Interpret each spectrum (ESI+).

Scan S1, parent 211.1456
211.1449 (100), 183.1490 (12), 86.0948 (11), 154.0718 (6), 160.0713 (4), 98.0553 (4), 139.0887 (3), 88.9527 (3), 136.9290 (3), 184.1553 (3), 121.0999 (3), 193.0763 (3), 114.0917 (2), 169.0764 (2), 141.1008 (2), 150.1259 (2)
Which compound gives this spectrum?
Composition C11H19N2O2+; not identified further. A better scan would help confirm this. Eluted at 3.9 min.

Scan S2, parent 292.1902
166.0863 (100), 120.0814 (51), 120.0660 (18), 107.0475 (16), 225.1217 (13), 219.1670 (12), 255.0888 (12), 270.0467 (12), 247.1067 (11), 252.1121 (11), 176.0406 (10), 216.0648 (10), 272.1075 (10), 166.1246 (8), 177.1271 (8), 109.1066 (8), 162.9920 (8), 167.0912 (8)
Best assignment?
[M+H]+ of C17H25NO3; probably Phe-C8:0, CCCCCCCC(=O)NC(Cc1ccccc1)C(=O)O or a near isomer. Class: Carboxylic acids and derivatives. Eluted at 3.9 min.
Peak assignments: 120.0660 C4H10NO3+; 120.0814 C8H10N+; 166.0863 C9H12NO2+; 177.1271 C12H17O+
Ranked candidates for C17H25NO3 [M+H]+: Phe-C8:0, CCCCCCCC(=O)NC(Cc1ccccc1)C(=O)O 0.43; CC(C)CCCCC(=O)NC(Cc1ccccc1)C(=O)O (in silico) 0.03; not listed 0.54

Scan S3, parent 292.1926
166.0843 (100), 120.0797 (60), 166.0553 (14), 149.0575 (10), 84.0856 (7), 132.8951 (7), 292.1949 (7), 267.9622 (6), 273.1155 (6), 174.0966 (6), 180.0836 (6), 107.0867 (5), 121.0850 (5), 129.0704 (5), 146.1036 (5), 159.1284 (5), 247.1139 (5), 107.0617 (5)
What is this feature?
Composition C17H26NO3+; not identified further. A better scan would help confirm this. Much of the strong signal is not assigned to this ion. Eluted at 3.9 min.

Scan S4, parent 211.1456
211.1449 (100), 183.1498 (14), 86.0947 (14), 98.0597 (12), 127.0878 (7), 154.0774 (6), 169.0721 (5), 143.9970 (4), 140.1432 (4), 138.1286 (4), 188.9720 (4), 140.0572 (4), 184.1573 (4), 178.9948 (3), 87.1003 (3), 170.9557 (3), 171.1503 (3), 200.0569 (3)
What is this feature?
Tentative composition C11H19N2O2+. Eluted at 3.9 min.

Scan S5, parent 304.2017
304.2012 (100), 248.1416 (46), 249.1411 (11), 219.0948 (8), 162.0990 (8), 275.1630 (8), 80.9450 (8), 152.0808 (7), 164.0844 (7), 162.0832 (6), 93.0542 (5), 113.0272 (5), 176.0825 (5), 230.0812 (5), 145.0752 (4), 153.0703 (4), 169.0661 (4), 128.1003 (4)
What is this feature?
Tentative composition C17H26N3O2+. A better scan would help confirm this. Eluted at 3.6 min.

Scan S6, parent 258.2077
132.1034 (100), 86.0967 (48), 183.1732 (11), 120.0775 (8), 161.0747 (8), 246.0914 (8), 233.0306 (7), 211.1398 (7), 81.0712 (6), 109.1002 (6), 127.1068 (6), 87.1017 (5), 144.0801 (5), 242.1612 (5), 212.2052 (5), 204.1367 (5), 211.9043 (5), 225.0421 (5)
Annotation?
Composition C14H28NO3+; not identified further. A better scan would help confirm this. Much of the strong signal is not assigned to this ion. Eluted at 3.8 min.

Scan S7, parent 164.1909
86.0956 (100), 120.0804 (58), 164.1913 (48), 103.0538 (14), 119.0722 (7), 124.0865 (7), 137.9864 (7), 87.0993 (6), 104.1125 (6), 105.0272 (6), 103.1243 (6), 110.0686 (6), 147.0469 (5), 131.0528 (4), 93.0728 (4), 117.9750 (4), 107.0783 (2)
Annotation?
No confident match or formula. Eluted at 4.1 min.

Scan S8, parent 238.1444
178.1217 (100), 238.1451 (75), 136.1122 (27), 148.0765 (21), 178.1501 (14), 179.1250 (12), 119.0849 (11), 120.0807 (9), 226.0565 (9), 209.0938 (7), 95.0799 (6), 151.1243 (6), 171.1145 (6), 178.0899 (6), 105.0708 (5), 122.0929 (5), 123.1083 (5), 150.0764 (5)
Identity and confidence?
Ion C13H20NO3+, likely [M+H]+ of C13H19NO3; structure open. A better scan would help confirm this. Eluted at 3.4 min.
Peak assignments: 105.0708 C8H9+; 119.0849 C9H11+; 120.0807 C8H10N+; 136.1122 C9H14N+; 148.0765 C9H10NO+ (loss of C4H10O2); 178.1217 C11H16NO+ (loss of C2H4O2); 238.1451 C13H20NO3+ (precursor)

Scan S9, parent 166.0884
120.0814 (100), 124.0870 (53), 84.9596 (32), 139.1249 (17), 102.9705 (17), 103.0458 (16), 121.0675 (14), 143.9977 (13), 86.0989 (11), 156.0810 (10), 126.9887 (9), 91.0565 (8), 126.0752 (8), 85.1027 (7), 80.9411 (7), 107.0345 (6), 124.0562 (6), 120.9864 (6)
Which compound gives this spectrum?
Losses from the precursor: CH3NO to 121.0675. By mass alone: 120.0814 C8H10N+. Commonly read as 120.0814 (phenylalanine immonium), though other structures fit. Eluted at 4.0 min.

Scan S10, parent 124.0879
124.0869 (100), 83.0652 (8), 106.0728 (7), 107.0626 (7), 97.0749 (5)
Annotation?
Tentative composition C6H10N3+. Eluted at 3.9 min.

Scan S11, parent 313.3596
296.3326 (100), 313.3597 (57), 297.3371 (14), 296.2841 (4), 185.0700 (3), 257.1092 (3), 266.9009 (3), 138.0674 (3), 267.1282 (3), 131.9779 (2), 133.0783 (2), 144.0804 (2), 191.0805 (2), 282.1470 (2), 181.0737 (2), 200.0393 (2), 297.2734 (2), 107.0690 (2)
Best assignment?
Tentative composition C20H45N2+. Class: Organonitrogen compounds. Eluted at 3.9 min.
Peak assignments: 296.3326 C20H42N+ (loss of NH3); 313.3597 C20H45N2+ (precursor)

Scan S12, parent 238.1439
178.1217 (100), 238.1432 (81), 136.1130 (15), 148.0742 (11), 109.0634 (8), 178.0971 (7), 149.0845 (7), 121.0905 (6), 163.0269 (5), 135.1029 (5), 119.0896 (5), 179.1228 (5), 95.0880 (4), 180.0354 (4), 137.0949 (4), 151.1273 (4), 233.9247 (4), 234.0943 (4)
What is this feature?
Ion C13H20NO3+, likely [M+H]+ of C13H19NO3; structure open. A better scan would help confirm this. Eluted at 3.5 min.
Peak assignments: 136.1130 C9H14N+; 178.1217 C11H16NO+ (loss of C2H4O2); 238.1432 C13H20NO3+ (precursor)

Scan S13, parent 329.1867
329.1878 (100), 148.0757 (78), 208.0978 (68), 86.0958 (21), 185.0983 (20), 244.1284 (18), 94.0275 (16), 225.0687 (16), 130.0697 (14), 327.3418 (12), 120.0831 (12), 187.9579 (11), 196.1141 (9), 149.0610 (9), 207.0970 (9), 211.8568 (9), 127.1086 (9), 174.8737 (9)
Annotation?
Ion C19H25N2O3+, likely [M+H]+ of C19H24N2O3; structure open. Eluted at 3.6 min.

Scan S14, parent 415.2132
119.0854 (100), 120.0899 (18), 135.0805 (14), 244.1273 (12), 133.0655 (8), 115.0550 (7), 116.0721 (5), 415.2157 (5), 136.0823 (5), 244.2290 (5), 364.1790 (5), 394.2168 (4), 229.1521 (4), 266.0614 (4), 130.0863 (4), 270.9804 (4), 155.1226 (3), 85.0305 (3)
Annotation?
Ion C24H31O6+, likely [M+H]+ of C24H30O6; structure open. Eluted at 4.0 min.
Peak assignments: 115.0550 C9H7+; 119.0854 C9H11+; 133.0655 C9H9O+; 135.0805 C9H11O+; 415.2157 C24H31O6+ (precursor)

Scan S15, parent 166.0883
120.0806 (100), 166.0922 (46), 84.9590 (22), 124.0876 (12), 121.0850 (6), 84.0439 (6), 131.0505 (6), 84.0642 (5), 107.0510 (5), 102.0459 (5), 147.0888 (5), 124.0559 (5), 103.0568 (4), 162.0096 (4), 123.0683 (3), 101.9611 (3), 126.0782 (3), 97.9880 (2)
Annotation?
Not annotated. Eluted at 3.8 min.

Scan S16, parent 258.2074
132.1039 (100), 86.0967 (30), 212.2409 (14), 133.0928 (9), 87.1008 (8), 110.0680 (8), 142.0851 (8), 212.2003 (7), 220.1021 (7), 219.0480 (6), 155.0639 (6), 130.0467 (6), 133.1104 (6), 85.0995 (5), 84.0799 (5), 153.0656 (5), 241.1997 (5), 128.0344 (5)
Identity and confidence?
Composition C14H28NO3+; not identified further. Much of the strong signal is not assigned to this ion. Eluted at 3.8 min.

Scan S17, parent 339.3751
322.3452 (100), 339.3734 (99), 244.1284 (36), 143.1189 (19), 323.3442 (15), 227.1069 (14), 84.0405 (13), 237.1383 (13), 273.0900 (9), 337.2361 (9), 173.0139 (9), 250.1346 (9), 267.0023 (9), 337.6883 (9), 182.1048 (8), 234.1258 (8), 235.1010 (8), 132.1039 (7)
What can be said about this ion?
Not annotated. Eluted at 4.1 min.

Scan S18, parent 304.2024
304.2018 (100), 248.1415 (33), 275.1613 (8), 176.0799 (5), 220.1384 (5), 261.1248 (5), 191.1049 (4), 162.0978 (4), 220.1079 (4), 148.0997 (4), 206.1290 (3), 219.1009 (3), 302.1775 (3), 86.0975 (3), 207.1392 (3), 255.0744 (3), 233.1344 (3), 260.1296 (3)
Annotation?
Tentative composition C17H26N3O2+. Eluted at 3.6 min.

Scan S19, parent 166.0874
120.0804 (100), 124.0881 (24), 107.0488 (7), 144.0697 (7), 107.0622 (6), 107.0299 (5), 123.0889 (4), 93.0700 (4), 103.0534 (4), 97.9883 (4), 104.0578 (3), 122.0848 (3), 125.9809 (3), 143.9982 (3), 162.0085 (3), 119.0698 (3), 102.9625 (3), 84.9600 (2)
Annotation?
Ion C9H12NO2+, likely [M+H]+ of C9H11NO2; structure open. A better scan would help confirm this. Eluted at 3.8 min.
Peak assignments: 107.0488 C7H7O+ (loss of C2H5NO); 120.0804 C8H10N+ (loss of CH2O2)
Ranked candidates: Phenylalanine, NC(Cc1ccccc1)C(=O)O as [M+H]+ 0.17; Cinnamic acid, O=C(O)C=Cc1ccccc1 as [M+NH4]+ 0.04; not listed 0.79

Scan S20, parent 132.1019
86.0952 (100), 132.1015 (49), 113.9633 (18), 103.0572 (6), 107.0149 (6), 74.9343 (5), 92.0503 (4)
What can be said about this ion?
Composition C6H14NO2+; not identified further. A better scan would help confirm this. Eluted at 3.6 min.

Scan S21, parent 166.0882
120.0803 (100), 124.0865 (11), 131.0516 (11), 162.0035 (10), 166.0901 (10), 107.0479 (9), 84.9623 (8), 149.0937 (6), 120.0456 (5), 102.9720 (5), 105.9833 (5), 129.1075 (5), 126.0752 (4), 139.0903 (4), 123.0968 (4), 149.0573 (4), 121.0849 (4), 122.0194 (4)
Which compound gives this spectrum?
Losses from the precursor: H2O + NH3 to 131.0516. Eluted at 4.3 min.

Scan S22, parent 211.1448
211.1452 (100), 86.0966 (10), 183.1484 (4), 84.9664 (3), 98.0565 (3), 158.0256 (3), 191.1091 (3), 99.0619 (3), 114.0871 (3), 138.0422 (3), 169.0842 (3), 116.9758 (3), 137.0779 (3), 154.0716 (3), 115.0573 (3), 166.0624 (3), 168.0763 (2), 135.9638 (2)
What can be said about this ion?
Tentatively Cyclo(proline-leucine), CC(C)CC1NC(=O)C2CCCN2C1=O or a related isomer (C11H18N2O2, [M+H]+). Eluted at 3.9 min.

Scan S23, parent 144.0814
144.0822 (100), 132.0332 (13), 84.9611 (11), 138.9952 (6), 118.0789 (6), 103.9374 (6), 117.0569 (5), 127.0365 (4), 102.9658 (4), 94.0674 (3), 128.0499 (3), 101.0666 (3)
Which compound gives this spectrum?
Tentative composition C10H10N+. A better scan would help confirm this. Eluted at 4.3 min.

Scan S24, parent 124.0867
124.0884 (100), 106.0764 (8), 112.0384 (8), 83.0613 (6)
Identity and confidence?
Composition C6H10N3+; not identified further. A better scan would help confirm this. Eluted at 3.9 min.

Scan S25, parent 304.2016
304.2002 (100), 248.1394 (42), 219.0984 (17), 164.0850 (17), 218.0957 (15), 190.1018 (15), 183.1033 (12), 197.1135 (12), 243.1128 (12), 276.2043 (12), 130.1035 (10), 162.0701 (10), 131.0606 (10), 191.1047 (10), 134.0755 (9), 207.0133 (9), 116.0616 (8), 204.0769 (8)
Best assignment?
Tentative composition C17H26N3O2+. A better scan would help confirm this. Eluted at 3.6 min.

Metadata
Organism: Escherichia coli
Instrument: maXis 4G
Preparation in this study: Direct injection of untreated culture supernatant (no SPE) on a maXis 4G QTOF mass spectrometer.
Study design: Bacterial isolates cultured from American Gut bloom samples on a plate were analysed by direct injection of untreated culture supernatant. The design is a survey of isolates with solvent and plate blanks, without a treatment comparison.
Sample: method: direct injection, maXis 4G; material: culture supernatant; extract: untreated, no SPE; setting: American Gut bloom isolates
Study: AMG Bloom Attack untreated supernatant
